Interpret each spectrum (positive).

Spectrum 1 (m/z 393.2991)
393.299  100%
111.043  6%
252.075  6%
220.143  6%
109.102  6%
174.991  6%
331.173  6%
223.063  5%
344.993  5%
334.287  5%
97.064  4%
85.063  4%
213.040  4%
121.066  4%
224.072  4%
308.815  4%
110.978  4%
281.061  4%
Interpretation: Ion formula probably C22H42NaO4+. Another ion of the same compound would help confirm this. RT = 446 s

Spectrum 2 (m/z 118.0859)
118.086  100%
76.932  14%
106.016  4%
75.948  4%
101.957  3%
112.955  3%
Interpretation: The ion is C5H12NO2+. A better scan would help confirm this. RT = 424 s

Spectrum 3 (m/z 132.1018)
86.097  100% C5H12N+ loss of CH2O2
132.099  16%
120.023  8%
107.012  7%
117.936  6%
88.002  5%
109.020  5%
115.964  4%
97.010  4%
Interpretation: [M+H]+ of C6H13NO2; a weak lead is Leucine, CC(C)CC(N)C(=O)O or something close to it. Likely class: Carboxylic acids and derivatives. RT = 423 s.
Ranked candidates for C6H13NO2 [M+H]+: Leucine, CC(C)CC(N)C(=O)O, p=0.51; Isoleucine, CCC(C)C(N)C(=O)O, p=0.07; something else, p=0.42

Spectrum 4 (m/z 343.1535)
105.034  100% C7H5O+
163.074  94% C10H11O2+
164.075  17%
142.991  16%
175.020  12%
205.020  11%
107.088  10%
137.059  10% C8H9O2+
195.058  10%
327.261  10%
218.201  10%
189.004  9%
168.993  9%
341.163  9%
105.009  9%
165.048  9%
295.915  9%
183.011  9%
Interpretation: [M+H]+ of C20H22O5; a weak lead is Di(propylene glycol) dibenzoate, CC(COCC(C)OC(=O)c1ccccc1)OC(=O)c1ccccc1 or something close to it. RT = 438 s.
Ranked candidates for C20H22O5 [M+H]+: Di(propylene glycol) dibenzoate, CC(COCC(C)OC(=O)c1ccccc1)OC(=O)c1ccccc1, p=0.20; 2-(2-benzoyloxypropoxy)propyl benzoate, CC(COC(=O)c1ccccc1)OCC(C)OC(=O)c1ccccc1, p=0.07; 3-(3-benzoyloxypropoxy)propyl benzoate, O=C(OCCCOCCCOC(=O)c1ccccc1)c1ccccc1, p=0.03; something else, p=0.70

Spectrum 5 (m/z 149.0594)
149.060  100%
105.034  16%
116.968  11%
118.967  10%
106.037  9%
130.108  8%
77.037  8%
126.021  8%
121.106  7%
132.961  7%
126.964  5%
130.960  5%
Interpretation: The ion is C9H9O2+. A better scan would help confirm this. RT = 424 s

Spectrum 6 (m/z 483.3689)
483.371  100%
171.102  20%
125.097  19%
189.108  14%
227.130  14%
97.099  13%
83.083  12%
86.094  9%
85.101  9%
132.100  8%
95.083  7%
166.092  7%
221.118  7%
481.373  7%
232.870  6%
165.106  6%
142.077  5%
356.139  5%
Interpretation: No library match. Formula: undetermined. RT = 445 s

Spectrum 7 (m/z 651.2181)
337.104  100% C18H18NaO5+
337.064  10%
338.106  10%
343.954  7%
339.100  6%
115.078  6%
279.142  5%
648.426  5%
437.358  5%
146.982  5%
206.154  5%
506.279  4%
261.892  4%
367.096  4% C24H15O4+
401.844  4%
438.283  4%
118.918  4%
169.010  4% C5H6NaO5+
Interpretation: Ion formula probably C36H36NaO10+. A better scan would help confirm this. RT = 420 s

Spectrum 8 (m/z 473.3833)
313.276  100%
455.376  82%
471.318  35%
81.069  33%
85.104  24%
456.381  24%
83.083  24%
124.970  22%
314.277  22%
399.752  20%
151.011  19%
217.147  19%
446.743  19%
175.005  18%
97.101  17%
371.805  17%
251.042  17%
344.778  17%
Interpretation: Ion formula probably C27H53O6+. A better scan would help confirm this. Much of the strong signal is not assigned to this ion. RT = 448 s

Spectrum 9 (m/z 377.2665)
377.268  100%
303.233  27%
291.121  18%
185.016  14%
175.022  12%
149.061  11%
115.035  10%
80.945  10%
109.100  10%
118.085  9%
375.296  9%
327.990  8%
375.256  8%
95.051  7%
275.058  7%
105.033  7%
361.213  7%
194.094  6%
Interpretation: Ion formula probably C21H38NaO4+. Another ion of the same compound would help confirm this. RT = 404 s

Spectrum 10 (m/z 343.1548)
105.034  100% C7H5O+
163.076  67% C10H11O2+
341.252  19%
183.920  17%
109.101  13% C8H13+
293.027  12%
189.003  11%
270.939  11%
286.034  11%
302.167  11%
143.052  10%
157.082  10%
88.951  10%
111.082  10%
165.083  9%
177.004  9%
235.079  9%
162.957  9%
Interpretation: [M+H]+ of C20H22O5; a weak lead is Di(propylene glycol) dibenzoate, CC(COCC(C)OC(=O)c1ccccc1)OC(=O)c1ccccc1 or something close to it. RT = 396 s.
Ranked candidates for C20H22O5 [M+H]+: Di(propylene glycol) dibenzoate, CC(COCC(C)OC(=O)c1ccccc1)OC(=O)c1ccccc1, p=0.44; 3-(3-benzoyloxypropoxy)propyl benzoate, O=C(OCCCOCCCOC(=O)c1ccccc1)c1ccccc1, p=0.03; something else, p=0.53

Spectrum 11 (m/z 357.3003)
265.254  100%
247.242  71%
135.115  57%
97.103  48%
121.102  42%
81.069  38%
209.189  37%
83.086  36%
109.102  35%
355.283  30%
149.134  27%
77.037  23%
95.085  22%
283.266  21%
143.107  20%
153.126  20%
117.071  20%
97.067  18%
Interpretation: The ion is C21H41O4+. RT = 428 s

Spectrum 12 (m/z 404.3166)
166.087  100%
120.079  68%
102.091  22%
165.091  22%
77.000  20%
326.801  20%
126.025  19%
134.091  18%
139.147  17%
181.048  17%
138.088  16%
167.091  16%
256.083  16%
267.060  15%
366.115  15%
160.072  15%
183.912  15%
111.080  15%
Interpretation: [M+H]+ of C25H41NO3; a weak lead is Phe-C16:0, CCCCCCCCCCCCCCCC(=O)NC(Cc1ccccc1)C(=O)O or something close to it. Much of the strong signal is not assigned to this ion. RT = 427 s

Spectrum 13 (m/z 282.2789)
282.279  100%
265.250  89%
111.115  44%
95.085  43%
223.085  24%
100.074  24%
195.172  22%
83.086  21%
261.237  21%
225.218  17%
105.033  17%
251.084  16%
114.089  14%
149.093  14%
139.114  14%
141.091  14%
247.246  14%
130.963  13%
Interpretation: The ion is C18H36NO+. A better scan would help confirm this. Much of the strong signal is not assigned to this ion. RT = 401 s

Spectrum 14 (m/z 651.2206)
337.107  100% C20H17O5+
338.106  23%
117.089  14%
108.086  8%
87.042  8%
175.126  8%
99.079  7%
575.564  7%
137.105  6%
215.142  6% C15H19O+
233.178  5%
125.094  5% C6H14NaO+
166.128  5%
108.061  5%
538.120  5%
183.106  5%
561.358  5%
583.602  5%
Interpretation: Ion formula probably C36H36NaO10+. A better scan would help confirm this. RT = 454 s

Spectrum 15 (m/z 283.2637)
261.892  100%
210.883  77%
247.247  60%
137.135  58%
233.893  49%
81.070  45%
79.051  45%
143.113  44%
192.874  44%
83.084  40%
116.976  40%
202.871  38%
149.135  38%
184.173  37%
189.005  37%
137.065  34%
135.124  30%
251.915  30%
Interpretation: The ion is C18H35O2+. A better scan would help confirm this. Much of the strong signal is not assigned to this ion. RT = 441 s

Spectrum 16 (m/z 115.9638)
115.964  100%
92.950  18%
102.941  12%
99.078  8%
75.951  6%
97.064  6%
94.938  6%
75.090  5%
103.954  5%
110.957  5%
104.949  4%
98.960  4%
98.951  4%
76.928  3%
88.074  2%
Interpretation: Likely inorganic or metal-containing ion. RT = 454 s

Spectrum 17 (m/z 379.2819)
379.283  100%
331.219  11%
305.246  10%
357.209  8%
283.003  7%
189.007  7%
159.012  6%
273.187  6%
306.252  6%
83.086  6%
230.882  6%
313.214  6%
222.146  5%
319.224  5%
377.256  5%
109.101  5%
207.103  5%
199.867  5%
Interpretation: The ion is C21H40NaO4+. Another ion of the same compound would help confirm this. RT = 428 s

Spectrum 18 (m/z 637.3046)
637.305  100% C33H51O8P2+ precursor
581.241  82% C29H43O8P2+ loss of C4H8
337.024  37% C11H15O8P2+
582.243  29%
393.085  17%
147.117  12% C11H15+
525.184  10%
583.252  4%
469.116  4% C21H27O8P2+
526.187  4%
239.048  4%
227.047  4% C10H12O4P+
175.016  3%
117.071  3%
260.995  3%
151.014  3%
129.070  3%
133.003  3%
Interpretation: Ion formula probably C33H51O8P2+. RT = 423 s.
Ranked candidates for C33H50O8P2 [M+H]+: CC(C)(C)c1ccc(OP2(=O)OCC3(CO2)COP(=O)(Oc2ccc(C(C)(C)C)cc2C(C)(C)C)OC3)c(C(C)(C)C)c1, p=0.47; something else, p=0.53

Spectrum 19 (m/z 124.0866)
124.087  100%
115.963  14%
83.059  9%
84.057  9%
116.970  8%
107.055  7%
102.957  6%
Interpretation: The ion is C6H10N3+. A better scan would help confirm this. RT = 447 s

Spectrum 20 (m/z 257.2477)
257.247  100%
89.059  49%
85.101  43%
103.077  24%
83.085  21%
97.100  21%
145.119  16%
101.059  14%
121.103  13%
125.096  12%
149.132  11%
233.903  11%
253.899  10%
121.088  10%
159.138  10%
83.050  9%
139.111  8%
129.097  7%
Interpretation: The ion is C16H33O2+. RT = 429 s

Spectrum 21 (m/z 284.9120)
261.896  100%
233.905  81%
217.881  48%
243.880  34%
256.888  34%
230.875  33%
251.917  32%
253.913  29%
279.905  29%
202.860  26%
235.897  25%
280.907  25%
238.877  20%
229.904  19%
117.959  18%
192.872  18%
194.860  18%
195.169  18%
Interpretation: Likely inorganic or metal-containing ion. RT = 452 s

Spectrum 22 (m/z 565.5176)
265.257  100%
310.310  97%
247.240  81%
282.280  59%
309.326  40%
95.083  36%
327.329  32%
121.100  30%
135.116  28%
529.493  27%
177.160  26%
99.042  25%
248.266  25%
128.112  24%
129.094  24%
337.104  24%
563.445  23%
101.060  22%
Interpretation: The ion is C36H69O4+. A better scan would help confirm this. Much of the strong signal is not assigned to this ion. RT = 439 s

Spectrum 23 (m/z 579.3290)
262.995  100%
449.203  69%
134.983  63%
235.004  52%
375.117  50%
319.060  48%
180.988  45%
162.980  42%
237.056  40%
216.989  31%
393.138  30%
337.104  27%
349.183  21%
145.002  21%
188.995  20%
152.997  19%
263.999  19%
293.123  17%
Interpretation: Ion formula probably C28H52O10P+. A better scan would help confirm this. RT = 418 s

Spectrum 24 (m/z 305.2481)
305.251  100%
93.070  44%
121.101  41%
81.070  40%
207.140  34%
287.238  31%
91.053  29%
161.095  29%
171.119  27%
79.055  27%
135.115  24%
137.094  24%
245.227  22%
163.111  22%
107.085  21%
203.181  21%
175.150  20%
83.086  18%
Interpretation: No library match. Ranked ion formulas (unconfirmed): C20H33O2+ 0.69. Assuming C20H33O2+: assigned ions: 245.227 C18H29+, 163.111 C11H15O+, 161.095 C11H13O+, 121.101 C9H13+, 107.085 C8H11+, 93.070 C7H9+, 91.053 C7H7+, 81.070 C6H9+, 79.055 C6H7+. Losses from the precursor: H2O to 287.238, C2H4O2 to 245.227. RT = 405 s

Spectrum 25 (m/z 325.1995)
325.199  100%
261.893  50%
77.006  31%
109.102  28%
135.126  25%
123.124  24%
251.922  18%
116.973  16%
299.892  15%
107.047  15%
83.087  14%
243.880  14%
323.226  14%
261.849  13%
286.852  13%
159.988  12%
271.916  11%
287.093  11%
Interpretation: Ion formula probably C16H30NaO5+. A better scan would help confirm this. Much of the strong signal is not assigned to this ion. RT = 401 s

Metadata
Source: Homo sapiens
MS platform: maXis
Preparation in this study: Stool extracted with ethanol/methanol, injected in 50% MeOH, C18 reversed-phase UHPLC, Bruker maXis Impact, positive-mode LC-MS/MS.
Sample metadata: material: stool; extract: ethanol extraction; recent antibiotic use: <1 month
Project: CMI - UVA Fecal Metabolomics 10.11.2018
